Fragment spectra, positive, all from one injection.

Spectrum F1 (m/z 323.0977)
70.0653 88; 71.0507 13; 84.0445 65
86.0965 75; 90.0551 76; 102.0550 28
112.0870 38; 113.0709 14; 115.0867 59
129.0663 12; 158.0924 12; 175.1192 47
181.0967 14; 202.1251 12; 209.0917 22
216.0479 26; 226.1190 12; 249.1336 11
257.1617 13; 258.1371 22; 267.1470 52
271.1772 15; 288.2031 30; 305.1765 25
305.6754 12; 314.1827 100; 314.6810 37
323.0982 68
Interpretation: Fragments with one fitting formula: 158.0924 C6H12N3O2+, 129.0663 C5H9N2O2+, 115.0867 C5H11N2O+, 113.0709 C5H9N2O+, 112.0870 C5H10N3+, 102.0550 C4H8NO2+, 90.0551 C3H8NO2+, 86.0965 C5H12N+, 84.0445 C4H6NO+, 70.0653 C4H8N+. The spectrum may be mixed. Retention time: 4.2 min. CE 32.

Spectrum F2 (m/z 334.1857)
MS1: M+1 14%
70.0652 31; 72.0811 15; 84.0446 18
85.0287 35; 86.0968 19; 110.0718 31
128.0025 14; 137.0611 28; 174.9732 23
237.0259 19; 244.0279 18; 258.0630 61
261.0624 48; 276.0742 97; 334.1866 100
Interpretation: Composition C15H28NO7+; not identified further. This scan alone may not settle the call. Retention time: 4.2 min. CE 32.

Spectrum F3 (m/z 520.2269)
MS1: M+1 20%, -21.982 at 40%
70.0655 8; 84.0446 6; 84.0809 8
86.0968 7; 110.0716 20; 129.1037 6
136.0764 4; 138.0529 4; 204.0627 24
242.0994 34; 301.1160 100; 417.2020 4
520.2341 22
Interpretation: Fragments with one fitting formula: 110.0716 C5H8N3+, 86.0968 C5H12N+, 84.0809 C5H10N+, 84.0446 C4H6NO+, 70.0655 C4H8N+. Retention time: 4.2 min. CE 32.

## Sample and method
Source: Homo sapiens
Acquired on: Thermo Q Exactive HF-X Orbitrap
Preparation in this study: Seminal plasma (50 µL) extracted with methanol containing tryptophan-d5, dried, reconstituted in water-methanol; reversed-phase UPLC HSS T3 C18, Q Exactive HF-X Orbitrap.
This injection: birth outcome: Live birth; clinical group: normal semen quality; material: seminal plasma; chromatography: Reversed phase; Acquity UPLC HSS T3 C18 (100 x 2.1mm, 1.8um)
Study: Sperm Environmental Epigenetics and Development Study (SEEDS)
